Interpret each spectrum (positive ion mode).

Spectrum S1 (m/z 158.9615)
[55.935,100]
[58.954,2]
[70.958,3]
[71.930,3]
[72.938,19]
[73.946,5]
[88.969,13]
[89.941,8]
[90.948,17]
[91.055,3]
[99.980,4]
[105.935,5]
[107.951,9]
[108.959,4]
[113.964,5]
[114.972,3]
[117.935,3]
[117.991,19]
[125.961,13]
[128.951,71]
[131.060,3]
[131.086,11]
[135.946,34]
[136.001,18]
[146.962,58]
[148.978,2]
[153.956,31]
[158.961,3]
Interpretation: Likely inorganic or metal-containing ion. Confidence 0.80. Observed at 85 s.

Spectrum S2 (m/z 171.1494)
[55.055,10] = C4H7+
[69.070,3]
[72.045,87] = C3H6NO+ loss of C6H13N
[83.050,2]
[83.086,27] = C6H11+ loss of C3H8N2O
[89.071,100] = C3H9N2O+ loss of C6H10
[97.065,4]
[107.086,2]
[111.044,4]
[125.060,4]
[128.062,4]
[143.086,4]
[148.977,6]
[154.086,3]
[156.094,3]
[171.149,94] = C9H19N2O+ (precursor)
Interpretation: Likely formula C9H18N2O ([M+H]+, ion C9H19N2O+). Confidence 0.89. Observed at 86 s.
Possible structures for C9H18N2O [M+H]+ (probability): 3-Cyclohexyl-1,1-dimethylurea, CN(C)C(=O)NC1CCCCC1 0.14; not listed 0.86

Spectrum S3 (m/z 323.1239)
[74.097,21] = C4H12N+
[145.102,10] = C11H13+
[147.081,7] = C10H11O+
[159.080,10] = C11H11O+
[161.060,8] = C10H9O2+
[161.097,8] = C11H13O+
[171.080,8] = C12H11O+
[175.075,12] = C11H11O2+
[187.075,12] = C12H11O2+
[188.070,8] = C11H10NO2+
[188.107,10] = C12H14NO+
[203.071,12] = C12H11O3+
[216.103,11] = C13H14NO2+
[217.086,10] = C13H13O3+
[220.894,11]
[232.097,12] = C13H14NO3+ loss of C2H5NO3
[259.104,12]
[260.093,10] = C14H14NO4+ loss of CH5NO2
[263.101,14]
[277.084,10] = C13H13N2O5+ loss of C2H6O
[277.118,37]
[278.102,11]
[287.102,27]
[305.076,10]
[305.113,63]
[305.151,13]
[306.098,14] = C15H16NO6+ loss of NH3
[323.124,100] = C15H19N2O6+ (precursor)
Interpretation: Ion formula probably C15H19N2O6+. Confidence 0.55. Observed at 87 s.

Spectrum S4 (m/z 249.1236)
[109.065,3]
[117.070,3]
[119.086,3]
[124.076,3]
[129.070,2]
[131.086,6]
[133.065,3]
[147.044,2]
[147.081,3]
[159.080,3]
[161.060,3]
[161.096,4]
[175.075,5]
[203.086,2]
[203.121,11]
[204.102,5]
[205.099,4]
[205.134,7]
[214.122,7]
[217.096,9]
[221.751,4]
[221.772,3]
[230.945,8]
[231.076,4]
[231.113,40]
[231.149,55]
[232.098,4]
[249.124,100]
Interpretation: Ion formula probably C13H17N2O3+. Observed at 87 s.

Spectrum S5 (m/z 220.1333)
[84.045,4] = C4H6NO+
[90.055,5] = C3H8NO2+
[95.019,2]
[117.902,2]
[126.055,5] = C6H8NO2+ loss of C7H10
[146.059,1]
[160.074,2]
[160.112,3] = C11H14N+ loss of C2H4O2
[164.070,2]
[174.092,12] = C11H12NO+ loss of C2H6O
[174.127,3]
[184.097,2]
[192.101,3]
[202.086,5]
[202.122,3]
[203.080,2]
[220.133,100] = C13H18NO2+ (precursor)
Interpretation: Composition C13H18NO2+; not identified further. A better scan would help confirm this. Confidence 0.98. Observed at 87 s.

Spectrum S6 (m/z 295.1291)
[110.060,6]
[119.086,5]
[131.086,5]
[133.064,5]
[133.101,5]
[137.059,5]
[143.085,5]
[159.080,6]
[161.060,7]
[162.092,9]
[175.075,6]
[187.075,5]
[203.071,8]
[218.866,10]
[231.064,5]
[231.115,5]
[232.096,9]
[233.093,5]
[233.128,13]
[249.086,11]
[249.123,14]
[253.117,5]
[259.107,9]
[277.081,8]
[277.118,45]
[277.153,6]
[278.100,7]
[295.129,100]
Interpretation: Likely formula C14H18N2O5 ([M+H]+, ion C14H19N2O5+). Observed at 87 s.

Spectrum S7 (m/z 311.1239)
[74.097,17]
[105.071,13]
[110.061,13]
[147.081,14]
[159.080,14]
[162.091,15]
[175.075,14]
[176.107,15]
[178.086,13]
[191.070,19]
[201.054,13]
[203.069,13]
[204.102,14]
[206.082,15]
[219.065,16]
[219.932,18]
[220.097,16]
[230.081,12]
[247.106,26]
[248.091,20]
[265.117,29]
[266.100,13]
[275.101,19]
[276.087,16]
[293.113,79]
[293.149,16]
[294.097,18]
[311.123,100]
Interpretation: Likely formula C14H18N2O6 ([M+H]+, ion C14H19N2O6+). Observed at 88 s.

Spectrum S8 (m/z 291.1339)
[74.097,7] = C4H12N+
[107.086,3] = C8H11+
[109.065,2] = C7H9O+
[123.044,2] = C7H7O2+
[124.075,3]
[129.070,3] = C10H9+
[134.060,4] = C8H8NO+
[145.065,4] = C10H9O+
[145.101,3] = C11H13+
[171.080,3] = C12H11O+
[175.075,3] = C11H11O2+
[179.082,6] = C9H11N2O2+
[185.095,4]
[189.091,3] = C12H13O2+
[201.054,3]
[201.091,3] = C13H13O2+ loss of C2H6N2O2
[211.222,2]
[213.090,3]
[217.086,4] = C13H13O3+ loss of C2H6N2O
[218.117,3]
[228.102,3] = C14H14NO2+ loss of CH5NO2
[245.083,3]
[245.129,4] = C14H17N2O2+ loss of CH2O2
[247.145,3] = C14H19N2O2+ loss of CO2
[273.088,5]
[273.123,16]
[273.156,3]
[291.134,100] = C15H19N2O4+ (precursor)
Interpretation: Likely formula C15H18N2O4 ([M+H]+, ion C15H19N2O4+). Confidence 0.72. Observed at 88 s.
Possible structures for C15H18N2O4 [M+H]+ (probability): bis(prop-2-enyl) 4,4-dicyanoheptanedioate, C=CCOC(=O)CCC(C#N)(C#N)CCC(=O)OCC=C 0.40; 3-[7-(2,5-dioxopyrrol-3-yl)heptyl]pyrrole-2,5-dione, O=C1C=C(CCCCCCCC2=CC(=O)NC2=O)C(=O)N1 0.07; CC1CC2OC(=O)C3(CCN=N3)C2CC2(C)OC(=O)C=C12 (in silico) 0.05; not listed 0.48

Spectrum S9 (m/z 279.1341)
[93.071,3] = C7H9+
[105.070,3] = C8H9+
[119.086,3] = C9H11+
[121.101,2] = C9H13+
[131.086,3] = C10H11+
[135.080,2] = C9H11O+
[145.065,2] = C10H9O+
[145.101,3] = C11H13+
[147.081,2] = C10H11O+
[159.081,4] = C11H11O+
[161.096,3] = C11H13O+
[162.092,3] = C10H12NO+
[173.060,3] = C11H9O2+
[176.070,2]
[177.091,2] = C11H13O2+
[187.075,5] = C12H11O2+ loss of C2H8N2O2
[188.095,3] = C11H12N2O+•
[207.115,3]
[215.118,3] = C13H15N2O+ loss of CH2O2 + H2O
[218.118,2] = C13H16NO2+ loss of CH3NO2
[233.128,6]
[235.145,3] = C13H19N2O2+ loss of CO2
[243.112,4]
[247.108,18] = C13H15N2O3+ loss of CH4O
[251.102,2]
[261.088,4]
[261.124,20] = C14H17N2O3+ loss of H2O
[279.135,100] = C14H19N2O4+ (precursor)
Interpretation: Ion formula probably C14H19N2O4+. Confidence 0.76. Observed at 91 s.

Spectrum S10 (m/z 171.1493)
[55.055,11] = C4H7+
[72.045,84] = C3H6NO+ loss of C6H13N
[83.086,24] = C6H11+ loss of C3H8N2O
[84.081,2]
[89.071,100] = C3H9N2O+ loss of C6H10
[97.065,2]
[111.044,4]
[111.081,2]
[112.076,2]
[143.086,4]
[148.977,5]
[156.093,4]
[171.149,87] = C9H19N2O+ (precursor)
Interpretation: Likely formula C9H18N2O ([M+H]+, ion C9H19N2O+). Confidence 0.90. Observed at 92 s.
Possible structures for C9H18N2O [M+H]+ (probability): 3-Cyclohexyl-1,1-dimethylurea, CN(C)C(=O)NC1CCCCC1 0.14; not listed 0.86

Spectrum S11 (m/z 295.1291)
[105.070,7] = C8H9+
[110.060,9] = C6H8NO+
[124.076,7] = C7H10NO+
[131.085,8] = C10H11+
[133.065,7] = C9H9O+
[147.081,7] = C10H11O+
[159.080,7] = C11H11O+
[161.060,7] = C10H9O2+
[161.096,9] = C11H13O+
[162.092,7] = C10H12NO+
[171.080,7] = C12H11O+
[175.075,10]
[190.087,9] = C11H12NO2+
[203.070,7] = C12H11O3+ loss of C2H8N2O2
[206.081,9] = C11H12NO3+ loss of C3H7NO2
[220.817,12]
[232.097,9] = C13H14NO3+ loss of CH5NO2
[233.091,7]
[233.130,8] = C13H17N2O2+ loss of CH2O3
[249.124,18] = C13H17N2O3+ loss of CH2O2
[250.107,7] = C13H16NO4+ loss of CH3NO
[259.071,8]
[259.107,8]
[277.082,13]
[277.119,43] = C14H17N2O4+ loss of H2O
[277.156,11]
[278.102,9] = C14H16NO5+ loss of NH3
[295.129,100] = C14H19N2O5+ (precursor)
Interpretation: Likely formula C14H18N2O5 ([M+H]+, ion C14H19N2O5+). Confidence 0.80. Observed at 93 s.

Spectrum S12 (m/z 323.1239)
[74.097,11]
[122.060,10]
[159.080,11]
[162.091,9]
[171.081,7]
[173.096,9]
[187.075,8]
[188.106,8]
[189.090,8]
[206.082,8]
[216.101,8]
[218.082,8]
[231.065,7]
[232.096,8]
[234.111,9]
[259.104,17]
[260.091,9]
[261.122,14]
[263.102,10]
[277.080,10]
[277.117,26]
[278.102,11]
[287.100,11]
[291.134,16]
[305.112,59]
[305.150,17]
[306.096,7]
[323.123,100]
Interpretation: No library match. Formula: undetermined. Low-mass fragments fit 171.081 C12H11O+, 122.060 C7H8NO+, 74.097 C4H12N+. Observed at 93 s.

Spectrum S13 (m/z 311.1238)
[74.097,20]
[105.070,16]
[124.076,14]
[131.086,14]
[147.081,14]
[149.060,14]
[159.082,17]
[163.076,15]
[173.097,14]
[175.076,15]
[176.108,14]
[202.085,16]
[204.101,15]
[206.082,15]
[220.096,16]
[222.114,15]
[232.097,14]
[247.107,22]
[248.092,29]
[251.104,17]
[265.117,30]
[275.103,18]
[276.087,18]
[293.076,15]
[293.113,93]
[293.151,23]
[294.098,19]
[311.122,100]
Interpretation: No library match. Formula: undetermined. Neutral losses: NH3 to 294.098, H2O + NH3 to 276.087, 2 H2O to 275.103, C2H4O2 to 251.104. Low-mass fragments fit 147.081 C10H11O+, 124.076 C7H10NO+, 105.070 C8H9+, 74.097 C4H12N+. Observed at 94 s.

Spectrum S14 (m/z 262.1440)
[102.056,1] = C4H8NO2+
[110.060,3] = C6H8NO+
[116.053,2]
[134.087,1]
[150.092,2] = C9H12NO+
[188.108,2] = C12H14NO+ loss of C3H6O2
[202.087,2] = C12H12NO2+ loss of C3H8O
[216.101,3]
[216.138,2] = C14H18NO+ loss of CH2O2
[220.839,2]
[230.100,3]
[244.101,1]
[244.135,6] = C15H18NO2+ loss of H2O
[244.961,2]
[262.144,100] = C15H20NO3+ (precursor)
Interpretation: Likely formula C15H19NO3 ([M+H]+, ion C15H20NO3+). Confidence 0.72. Observed at 94 s.

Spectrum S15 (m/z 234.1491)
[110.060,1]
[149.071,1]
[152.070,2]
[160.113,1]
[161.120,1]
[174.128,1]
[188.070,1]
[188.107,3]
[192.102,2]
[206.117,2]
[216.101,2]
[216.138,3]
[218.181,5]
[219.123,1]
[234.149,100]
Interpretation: Composition C14H20NO2+; not identified further. Observed at 94 s.

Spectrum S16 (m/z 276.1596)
[74.097,2] = C4H12N+
[98.060,2] = C5H8NO+
[202.087,3] = C12H12NO2+ loss of C4H10O
[202.123,2] = C13H16NO+ loss of C3H6O2
[230.080,2]
[230.117,2]
[232.133,4]
[258.149,4] = C16H20NO2+ loss of H2O
[276.160,100] = C16H22NO3+ (precursor)
Interpretation: Composition C16H22NO3+; not identified further. Confidence 0.94. Observed at 96 s.

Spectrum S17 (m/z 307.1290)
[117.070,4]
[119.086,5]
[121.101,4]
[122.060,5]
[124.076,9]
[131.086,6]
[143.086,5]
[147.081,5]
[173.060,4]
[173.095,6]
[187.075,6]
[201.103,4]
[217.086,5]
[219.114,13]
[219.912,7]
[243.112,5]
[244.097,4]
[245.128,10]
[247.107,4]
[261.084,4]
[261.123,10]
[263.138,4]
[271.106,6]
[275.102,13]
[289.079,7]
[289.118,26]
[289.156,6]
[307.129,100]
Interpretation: Likely formula C15H18N2O5 ([M+H]+, ion C15H19N2O5+). Observed at 96 s.

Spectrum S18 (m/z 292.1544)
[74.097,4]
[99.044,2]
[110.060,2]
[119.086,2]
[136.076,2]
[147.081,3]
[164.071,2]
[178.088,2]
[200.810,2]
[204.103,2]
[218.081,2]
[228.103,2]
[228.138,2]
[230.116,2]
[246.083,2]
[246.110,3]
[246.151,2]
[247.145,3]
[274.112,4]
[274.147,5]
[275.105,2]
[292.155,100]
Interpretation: Ion formula probably C16H22NO4+. Observed at 96 s.

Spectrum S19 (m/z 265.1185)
[105.070,6] = C8H9+
[119.086,5] = C9H11+
[135.081,5] = C9H11O+
[145.065,5] = C10H9O+
[145.102,4] = C11H13+
[147.081,6] = C10H11O+
[159.081,7] = C11H11O+
[161.059,5]
[162.091,4] = C10H12NO+
[174.091,6] = C11H12NO+ loss of C2H5NO3
[175.076,5] = C11H11O2+ loss of C2H6N2O2
[176.108,9] = C11H14NO+ loss of C2H3NO3
[177.091,6] = C11H13O2+ loss of C2H4N2O2
[178.087,5] = C10H12NO2+ loss of C3H5NO2
[191.069,8]
[203.119,5] = C12H15N2O+ loss of CH2O3
[206.081,5] = C11H12NO3+ loss of C2H5NO
[219.113,13] = C12H15N2O2+ loss of CH2O2
[219.150,9]
[220.097,8] = C12H14NO3+ loss of CH3NO
[223.109,4] = C11H15N2O3+ loss of C2H2O
[229.099,7] = C13H13N2O2+ loss of 2 H2O
[230.119,5]
[233.094,4]
[247.108,34] = C13H15N2O3+ loss of H2O
[247.144,41]
[248.092,7]
[265.119,100] = C13H17N2O4+ (precursor)
Interpretation: Composition C13H17N2O4+; not identified further. Confidence 0.99. Observed at 98 s.

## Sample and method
Source given for the study: environmental samples
Acquired on: Q Exactive HF
Preparation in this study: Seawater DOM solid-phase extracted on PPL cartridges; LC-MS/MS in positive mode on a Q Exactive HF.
Extract: PPL solid-phase extraction
Setting: incubation experiment E1
Material: seawater dissolved organic matter
Method: LC-MS/MS positive mode, Q Exactive HF
Study: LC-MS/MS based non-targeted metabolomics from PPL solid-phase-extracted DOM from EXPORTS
Keywords: DOM, LC-MS/MS
MassIVE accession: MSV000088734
